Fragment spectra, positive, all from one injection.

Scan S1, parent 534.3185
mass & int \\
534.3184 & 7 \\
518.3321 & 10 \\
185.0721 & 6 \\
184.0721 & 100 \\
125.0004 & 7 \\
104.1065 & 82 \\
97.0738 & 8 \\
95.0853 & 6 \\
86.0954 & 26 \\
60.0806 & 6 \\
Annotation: Probably PC 18:2, C26H48NO8P, as [M+H]+. Estimated probability 0.83. RT = 35.0 min

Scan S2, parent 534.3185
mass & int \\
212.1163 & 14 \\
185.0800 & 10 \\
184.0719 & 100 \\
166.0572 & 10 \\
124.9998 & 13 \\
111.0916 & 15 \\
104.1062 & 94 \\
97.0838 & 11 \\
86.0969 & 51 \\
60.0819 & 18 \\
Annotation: Peaks explained: 185.0800 C9H13O4+, 184.0719 C5H15NO4P+, 124.9998 C2H6O4P+, 104.1062 C5H14NO+, 86.0969 C5H12N+. Ion formula probably C26H49NO8P+. Class: Glycerophospholipids. Estimated probability 0.74. RT = 35.0 min

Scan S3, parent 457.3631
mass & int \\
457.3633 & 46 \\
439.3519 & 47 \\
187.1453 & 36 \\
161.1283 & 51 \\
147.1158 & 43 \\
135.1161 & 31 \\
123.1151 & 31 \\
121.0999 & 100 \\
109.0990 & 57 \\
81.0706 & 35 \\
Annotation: Fragment formulas: 439.3519 C30H47O2+, 147.1158 C11H15+, 121.0999 C9H13+, 81.0706 C6H9+. Ion formula probably C30H49O3+. RT = 35.1 min

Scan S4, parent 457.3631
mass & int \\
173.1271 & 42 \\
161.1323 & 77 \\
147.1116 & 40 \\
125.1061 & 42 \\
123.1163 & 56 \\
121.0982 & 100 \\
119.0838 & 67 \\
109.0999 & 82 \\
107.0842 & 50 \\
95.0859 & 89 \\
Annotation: The ion is C30H49O3+. Some main peaks are unassigned, so the spectrum may be mixed. RT = 35.1 min

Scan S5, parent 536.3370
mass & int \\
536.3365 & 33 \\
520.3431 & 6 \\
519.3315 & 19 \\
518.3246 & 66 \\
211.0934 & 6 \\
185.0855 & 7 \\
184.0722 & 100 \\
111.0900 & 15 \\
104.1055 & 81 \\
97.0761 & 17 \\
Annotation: Fragment formulas: 518.3246 C26H49NO7P+, 184.0722 C5H15NO4P+, 104.1055 C5H14NO+. Ion C26H51NO8P+, likely [M+H]+ of C26H50NO8P; structure open. Class: Glycerophospholipids. Estimated probability 0.76. RT = 35.1 min

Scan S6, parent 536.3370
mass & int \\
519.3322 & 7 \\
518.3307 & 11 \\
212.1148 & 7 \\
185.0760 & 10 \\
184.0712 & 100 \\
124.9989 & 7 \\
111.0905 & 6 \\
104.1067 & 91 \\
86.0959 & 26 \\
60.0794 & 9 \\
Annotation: Fragments: 184.0712 C5H15NO4P+, 104.1067 C5H14NO+, 86.0959 C5H12N+. Tentatively the lipid LPC 18:2;O (C26H50NO8P, [M+H]+). Estimated probability 0.90. RT = 35.1 min

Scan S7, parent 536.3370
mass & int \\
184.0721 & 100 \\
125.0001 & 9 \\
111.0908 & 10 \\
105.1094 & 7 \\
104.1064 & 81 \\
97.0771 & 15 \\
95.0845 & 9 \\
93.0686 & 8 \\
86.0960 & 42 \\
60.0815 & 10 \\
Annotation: Tentatively the lipid LPC 18:2;O (C26H50NO8P, [M+H]+). A better scan would help confirm this. Estimated probability 0.88. RT = 35.1 min

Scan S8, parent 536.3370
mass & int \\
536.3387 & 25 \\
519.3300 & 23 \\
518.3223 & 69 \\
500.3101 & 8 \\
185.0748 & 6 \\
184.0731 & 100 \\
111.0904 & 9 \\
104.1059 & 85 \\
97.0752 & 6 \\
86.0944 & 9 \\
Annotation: Fragment formulas: 184.0731 C5H15NO4P+, 104.1059 C5H14NO+. Ion C26H51NO8P+, likely [M+H]+ of C26H50NO8P; structure open. Class: Glycerophospholipids. Estimated probability 0.78. RT = 35.2 min

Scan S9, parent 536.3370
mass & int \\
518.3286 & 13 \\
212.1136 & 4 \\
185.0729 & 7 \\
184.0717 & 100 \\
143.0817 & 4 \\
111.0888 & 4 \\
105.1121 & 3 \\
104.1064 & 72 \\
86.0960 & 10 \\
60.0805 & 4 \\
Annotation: Tentatively the lipid LPC 18:2;O (C26H50NO8P, [M+H]+). Estimated probability 0.92. RT = 35.2 min

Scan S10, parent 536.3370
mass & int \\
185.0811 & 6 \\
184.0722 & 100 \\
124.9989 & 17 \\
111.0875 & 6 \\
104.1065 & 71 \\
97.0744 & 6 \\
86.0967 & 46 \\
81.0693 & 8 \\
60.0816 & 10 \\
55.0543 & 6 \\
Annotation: Tentatively the lipid LPC 18:2;O (C26H50NO8P, [M+H]+). A better scan would help confirm this. Estimated probability 0.88. RT = 35.2 min

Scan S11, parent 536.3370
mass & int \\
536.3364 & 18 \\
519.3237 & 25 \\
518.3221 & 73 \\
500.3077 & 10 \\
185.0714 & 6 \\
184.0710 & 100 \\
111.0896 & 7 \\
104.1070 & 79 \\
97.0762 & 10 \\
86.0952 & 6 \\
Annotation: Main product ions: 518.3221 C26H49NO7P+, 500.3077 C26H47NO6P+, 184.0710 C5H15NO4P+, 104.1070 C5H14NO+. Ion C26H51NO8P+, likely [M+H]+ of C26H50NO8P; structure open. Class: Glycerophospholipids. Estimated probability 0.79. RT = 35.2 min

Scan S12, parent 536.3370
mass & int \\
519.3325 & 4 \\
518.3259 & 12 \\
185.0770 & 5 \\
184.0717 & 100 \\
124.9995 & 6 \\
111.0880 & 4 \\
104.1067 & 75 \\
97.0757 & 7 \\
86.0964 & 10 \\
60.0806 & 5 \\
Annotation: Fragment formulas: 184.0717 C5H15NO4P+, 124.9995 C2H6O4P+, 104.1067 C5H14NO+, 86.0964 C5H12N+. Tentatively the lipid LPC 18:2;O (C26H50NO8P, [M+H]+). Estimated probability 0.92. RT = 35.2 min

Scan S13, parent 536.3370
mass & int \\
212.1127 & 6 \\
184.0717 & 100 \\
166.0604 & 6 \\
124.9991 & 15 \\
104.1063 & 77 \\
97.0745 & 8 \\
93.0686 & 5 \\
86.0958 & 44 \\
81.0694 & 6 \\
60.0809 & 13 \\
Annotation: Fragment formulas: 184.0717 C5H15NO4P+, 104.1063 C5H14NO+, 86.0958 C5H12N+. Tentatively the lipid LPC 18:2;O (C26H50NO8P, [M+H]+). Estimated probability 0.91. RT = 35.2 min

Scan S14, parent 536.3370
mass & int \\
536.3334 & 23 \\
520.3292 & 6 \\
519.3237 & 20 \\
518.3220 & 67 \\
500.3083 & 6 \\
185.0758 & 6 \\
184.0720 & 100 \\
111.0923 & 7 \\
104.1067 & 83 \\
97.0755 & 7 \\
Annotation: Fragment formulas: 184.0720 C5H15NO4P+, 104.1067 C5H14NO+. Ion C26H51NO8P+, likely [M+H]+ of C26H50NO8P; structure open. Class: Glycerophospholipids. Estimated probability 0.79. RT = 35.2 min

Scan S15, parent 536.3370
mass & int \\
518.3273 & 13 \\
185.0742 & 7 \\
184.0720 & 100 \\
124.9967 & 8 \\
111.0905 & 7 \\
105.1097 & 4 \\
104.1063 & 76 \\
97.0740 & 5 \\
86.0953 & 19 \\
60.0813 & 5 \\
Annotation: Tentatively the lipid LPC 18:2;O (C26H50NO8P, [M+H]+). Estimated probability 0.92. RT = 35.2 min

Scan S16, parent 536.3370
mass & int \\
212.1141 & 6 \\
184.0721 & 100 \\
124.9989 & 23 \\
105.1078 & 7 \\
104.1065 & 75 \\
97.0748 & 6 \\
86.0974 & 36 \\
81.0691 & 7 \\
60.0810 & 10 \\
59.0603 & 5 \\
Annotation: Fragments: 184.0721 C5H15NO4P+, 124.9989 C2H6O4P+, 104.1065 C5H14NO+. Tentatively the lipid LPC 18:2;O (C26H50NO8P, [M+H]+). Estimated probability 0.90. RT = 35.2 min

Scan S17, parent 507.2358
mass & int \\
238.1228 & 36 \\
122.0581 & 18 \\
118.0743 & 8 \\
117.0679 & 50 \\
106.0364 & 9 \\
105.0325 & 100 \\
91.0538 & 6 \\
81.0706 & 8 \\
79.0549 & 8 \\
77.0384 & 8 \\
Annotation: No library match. Formula: undetermined. Small ions: 91.0538 C7H7+, 81.0706 C6H9+, 79.0549 C6H7+, 77.0384 C6H5+. RT = 35.4 min

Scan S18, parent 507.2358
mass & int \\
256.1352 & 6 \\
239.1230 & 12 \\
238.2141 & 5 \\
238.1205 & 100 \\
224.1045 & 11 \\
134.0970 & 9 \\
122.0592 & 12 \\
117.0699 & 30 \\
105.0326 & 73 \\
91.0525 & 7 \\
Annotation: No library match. Formula: undetermined. Small ions: 134.0970 C9H12N+, 117.0699 C9H9+. RT = 35.4 min

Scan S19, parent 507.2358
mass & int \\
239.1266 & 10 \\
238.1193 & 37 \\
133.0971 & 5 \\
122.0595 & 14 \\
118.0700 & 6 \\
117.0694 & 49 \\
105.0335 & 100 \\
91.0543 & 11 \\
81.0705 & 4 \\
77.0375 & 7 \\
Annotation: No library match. Formula: undetermined. Small ions: 117.0694 C9H9+, 91.0543 C7H7+. RT = 35.4 min

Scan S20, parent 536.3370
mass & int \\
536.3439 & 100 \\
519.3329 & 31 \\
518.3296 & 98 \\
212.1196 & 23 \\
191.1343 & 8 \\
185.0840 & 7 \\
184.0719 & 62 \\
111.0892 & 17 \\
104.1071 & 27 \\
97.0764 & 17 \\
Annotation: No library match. Formula: undetermined. Small ions: 104.1071 C5H14NO+, 97.0764 C5H9N2+. Commonly read as 104.1071 (choline), though other structures fit. RT = 35.4 min

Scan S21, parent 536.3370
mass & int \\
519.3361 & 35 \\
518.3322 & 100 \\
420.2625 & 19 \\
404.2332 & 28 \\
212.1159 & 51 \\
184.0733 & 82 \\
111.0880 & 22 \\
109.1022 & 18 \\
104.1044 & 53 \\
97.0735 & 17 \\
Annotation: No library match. Formula: undetermined. RT = 35.4 min

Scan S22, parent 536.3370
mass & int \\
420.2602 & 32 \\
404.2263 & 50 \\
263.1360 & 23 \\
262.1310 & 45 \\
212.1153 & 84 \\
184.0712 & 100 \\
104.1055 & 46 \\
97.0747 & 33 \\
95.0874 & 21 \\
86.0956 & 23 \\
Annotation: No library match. Formula: undetermined. Small ions: 104.1055 C5H14NO+, 86.0956 C5H12N+. Commonly read as 104.1055 (choline), though other structures fit. RT = 35.4 min

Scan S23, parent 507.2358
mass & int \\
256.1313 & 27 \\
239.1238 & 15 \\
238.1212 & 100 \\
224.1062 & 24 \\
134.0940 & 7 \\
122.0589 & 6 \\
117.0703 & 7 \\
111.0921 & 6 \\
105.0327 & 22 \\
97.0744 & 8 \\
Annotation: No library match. Formula: undetermined. Small ions: 117.0703 C9H9+, 111.0921 C6H11N2+. RT = 35.4 min

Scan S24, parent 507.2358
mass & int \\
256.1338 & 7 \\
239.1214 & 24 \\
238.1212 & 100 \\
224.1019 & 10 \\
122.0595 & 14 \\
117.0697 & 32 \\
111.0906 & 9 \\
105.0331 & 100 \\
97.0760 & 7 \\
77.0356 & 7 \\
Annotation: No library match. Formula: undetermined. Small ions: 117.0697 C9H9+, 97.0760 C5H9N2+. RT = 35.5 min

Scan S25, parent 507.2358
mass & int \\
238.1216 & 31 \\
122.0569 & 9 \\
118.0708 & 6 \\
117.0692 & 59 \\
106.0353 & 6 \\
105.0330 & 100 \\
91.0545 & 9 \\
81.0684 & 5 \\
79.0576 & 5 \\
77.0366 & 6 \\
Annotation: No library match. Formula: undetermined. Small ions: 117.0692 C9H9+, 91.0545 C7H7+. RT = 35.5 min

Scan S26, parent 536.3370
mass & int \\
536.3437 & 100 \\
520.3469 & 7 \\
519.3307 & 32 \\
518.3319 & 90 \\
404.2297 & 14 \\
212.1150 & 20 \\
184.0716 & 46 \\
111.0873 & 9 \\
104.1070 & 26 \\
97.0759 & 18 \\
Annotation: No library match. Formula: undetermined. Small ions: 104.1070 C5H14NO+, 97.0759 C5H9N2+. Commonly read as 104.1070 (choline), though other structures fit. RT = 35.5 min

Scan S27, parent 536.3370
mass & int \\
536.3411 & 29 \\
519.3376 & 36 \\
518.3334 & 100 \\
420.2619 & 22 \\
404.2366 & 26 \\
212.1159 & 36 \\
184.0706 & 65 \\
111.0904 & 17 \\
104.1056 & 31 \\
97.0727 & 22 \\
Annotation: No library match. Formula: undetermined. Small ions: 104.1056 C5H14NO+. Commonly read as 104.1056 (choline), though other structures fit. RT = 35.5 min

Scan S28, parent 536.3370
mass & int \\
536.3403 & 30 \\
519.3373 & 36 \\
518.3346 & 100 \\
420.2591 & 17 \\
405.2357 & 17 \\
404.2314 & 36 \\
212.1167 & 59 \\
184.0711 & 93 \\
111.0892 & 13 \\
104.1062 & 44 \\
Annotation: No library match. Formula: undetermined. Small ions: 104.1062 C5H14NO+. Commonly read as 104.1062 (choline), though other structures fit. RT = 35.5 min

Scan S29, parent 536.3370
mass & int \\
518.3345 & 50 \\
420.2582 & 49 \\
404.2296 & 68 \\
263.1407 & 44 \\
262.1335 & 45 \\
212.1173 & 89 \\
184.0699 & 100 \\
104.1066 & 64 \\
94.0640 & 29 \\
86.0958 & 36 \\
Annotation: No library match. Formula: undetermined. Small ions: 104.1066 C5H14NO+, 86.0958 C5H12N+. Commonly read as 104.1066 (choline), 86.0958 (leucine or isoleucine immonium), though other structures fit. RT = 35.5 min

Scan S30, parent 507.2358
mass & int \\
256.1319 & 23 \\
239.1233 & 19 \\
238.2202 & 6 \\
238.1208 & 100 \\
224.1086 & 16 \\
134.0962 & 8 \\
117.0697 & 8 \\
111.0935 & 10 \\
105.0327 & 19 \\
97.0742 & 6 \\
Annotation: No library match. Formula: undetermined. Small ions: 134.0962 C9H12N+, 117.0697 C9H9+. RT = 35.5 min

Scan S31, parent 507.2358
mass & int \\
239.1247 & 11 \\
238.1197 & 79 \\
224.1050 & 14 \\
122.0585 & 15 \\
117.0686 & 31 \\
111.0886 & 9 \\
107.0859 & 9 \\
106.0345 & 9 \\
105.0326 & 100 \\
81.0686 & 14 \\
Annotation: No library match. Formula: undetermined. Small ions: 107.0859 C8H11+. RT = 35.5 min

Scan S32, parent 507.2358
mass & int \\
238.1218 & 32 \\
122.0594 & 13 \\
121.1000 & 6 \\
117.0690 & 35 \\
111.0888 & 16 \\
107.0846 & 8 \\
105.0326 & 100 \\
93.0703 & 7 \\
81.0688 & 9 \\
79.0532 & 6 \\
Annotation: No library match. Formula: undetermined. Small ions: 117.0690 C9H9+, 107.0846 C8H11+, 93.0703 C7H9+. RT = 35.5 min

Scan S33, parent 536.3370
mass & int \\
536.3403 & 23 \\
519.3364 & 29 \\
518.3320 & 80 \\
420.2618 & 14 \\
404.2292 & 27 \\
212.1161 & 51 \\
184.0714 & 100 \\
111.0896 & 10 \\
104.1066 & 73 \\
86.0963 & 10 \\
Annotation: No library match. Formula: undetermined. Small ions: 104.1066 C5H14NO+, 86.0963 C5H12N+. Commonly read as 104.1066 (choline), though other structures fit. RT = 35.5 min

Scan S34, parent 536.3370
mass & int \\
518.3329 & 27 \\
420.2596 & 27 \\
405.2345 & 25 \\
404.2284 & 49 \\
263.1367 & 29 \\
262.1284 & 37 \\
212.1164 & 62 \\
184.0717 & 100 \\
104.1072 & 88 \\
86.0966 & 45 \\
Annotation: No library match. Formula: undetermined. Small ions: 104.1072 C5H14NO+, 86.0966 C5H12N+. Commonly read as 104.1072 (choline), though other structures fit. RT = 35.5 min

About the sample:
Organism or sample type: Sarcandra hainanensis
MS platform: 6520B Q-TOF LC/MS
Preparation in this study: Plant extract analysed by UPLC-MS/MS on an Agilent 6520B Q-TOF in positive mode, with separate acquisitions for precursor ranges 200-400, 400-600 and 600-1000.
Study design: UPLC-MS/MS profiling of a Sarcandra hainanensis plant extract to discover lindenane sesquiterpenoids. Runs differ only by the precursor m/z range acquired; there is no comparison between experimental groups.
Material: plant extract
Data set: UPLC-MS/MS data of Sarcandra hainanensis extract
